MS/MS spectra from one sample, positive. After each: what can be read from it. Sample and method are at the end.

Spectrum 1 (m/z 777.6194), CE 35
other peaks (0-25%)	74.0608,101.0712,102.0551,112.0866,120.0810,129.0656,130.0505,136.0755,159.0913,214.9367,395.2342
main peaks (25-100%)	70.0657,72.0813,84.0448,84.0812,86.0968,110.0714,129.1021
Fragments with one fitting formula: 86.0968 C5H12N+, 84.0812 C5H10N+, 70.0657 C4H8N+. Possible markers: 86.0968 (leucine or isoleucine immonium), 84.0812 (lysine or pipecolate immonium), 70.0657 (proline immonium). Retention 9.6 min.

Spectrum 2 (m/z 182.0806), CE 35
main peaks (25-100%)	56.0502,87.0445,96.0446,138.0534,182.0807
Likely formula C9H11NO3 ([M+H]+, ion C9H12NO3+). (p = 0.81) The spectrum may be mixed. Retention 5.2 min.
Candidates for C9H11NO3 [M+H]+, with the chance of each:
1-(4-hydroxy-1,5-dimethylpyrrol-2-yl)propane-1,2-dione, CC(=O)C(=O)c1cc(O)c(C)n1C, p=7%
4-pyridin-2-yloxybutanoic acid, O=C(O)CCCOc1ccccn1, p=4%
CNC1=CC2OC2(C=CC(=O)O)C1, p=3%
3-(1,3-dioxolan-2-ylmethoxy)pyridine, c1cncc(OCC2OCCO2)c1, p=3%
not listed, p=83%

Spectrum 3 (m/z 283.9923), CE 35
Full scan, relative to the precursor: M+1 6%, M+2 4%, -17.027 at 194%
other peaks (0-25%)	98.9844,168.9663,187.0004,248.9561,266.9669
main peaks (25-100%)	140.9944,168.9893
Likely formula C3H8O10P2 ([M+NH4]+, ion C3H12NO10P2+). Much of the strong signal is not assigned to this ion. Retention 10.7 min.

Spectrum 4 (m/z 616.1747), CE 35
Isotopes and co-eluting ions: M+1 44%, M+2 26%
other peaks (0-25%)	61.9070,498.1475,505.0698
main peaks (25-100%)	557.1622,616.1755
Formula candidates: C28H30N3O13+ (score 0.09, explains 75%). Retention 10.0 min.

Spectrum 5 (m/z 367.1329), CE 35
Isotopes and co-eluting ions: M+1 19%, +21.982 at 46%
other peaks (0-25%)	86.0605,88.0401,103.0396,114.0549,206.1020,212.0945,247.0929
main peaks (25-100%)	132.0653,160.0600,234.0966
Tentatively O=C(O)CN(CCN(CC(=O)O)CC(=O)OCC(O)CO)CC(=O)O (C13H22N2O10, [M+H]+). Class: Carboxylic acids and derivatives. (p = 0.53). Retention 7.7 min.
Candidates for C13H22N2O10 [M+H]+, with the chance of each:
O=C(O)CN(CCN(CC(=O)O)CC(=O)OCC(O)CO)CC(=O)O, p=53%
O=C(O)CN(CCOCOCCN(CC(=O)O)CC(=O)O)CC(=O)O (in silico), p=5%
not listed, p=42%

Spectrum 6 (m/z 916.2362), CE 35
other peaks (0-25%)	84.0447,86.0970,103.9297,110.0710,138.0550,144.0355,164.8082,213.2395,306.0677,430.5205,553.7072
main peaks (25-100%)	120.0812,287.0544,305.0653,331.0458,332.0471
Fragments with one fitting formula: 138.0550 C7H8NO2+, 120.0812 C8H10N+, 110.0710 C5H8N3+. Possible markers: 120.0812 (phenylalanine immonium), 110.0710 (histidine immonium). Retention 10.0 min.

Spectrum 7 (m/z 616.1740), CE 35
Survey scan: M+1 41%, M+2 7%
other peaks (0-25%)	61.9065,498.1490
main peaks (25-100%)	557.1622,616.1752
Formula candidates: C28H30N3O13+ (score 0.09, explains 82%). Retention 5.8 min.

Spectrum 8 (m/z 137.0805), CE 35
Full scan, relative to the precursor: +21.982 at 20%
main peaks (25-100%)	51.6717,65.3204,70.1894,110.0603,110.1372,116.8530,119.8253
Tentative composition C5H13O4+. Much of the strong signal is not assigned to this ion. Retention 3.4 min.

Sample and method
Organism: Mus musculus
Instrument: Thermo Q Exactive Orbitrap
Study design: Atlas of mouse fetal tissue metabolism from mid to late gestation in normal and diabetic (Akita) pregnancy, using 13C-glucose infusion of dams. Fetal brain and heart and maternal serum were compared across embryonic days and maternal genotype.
Health: diabetic pregnancy (hyperglycemic)
Material: maternal serum
Time: embryonic day 15
Treatment: 13C-glucose infusion of dam for 3 hours
Genotype: Akita diabetic dam
Data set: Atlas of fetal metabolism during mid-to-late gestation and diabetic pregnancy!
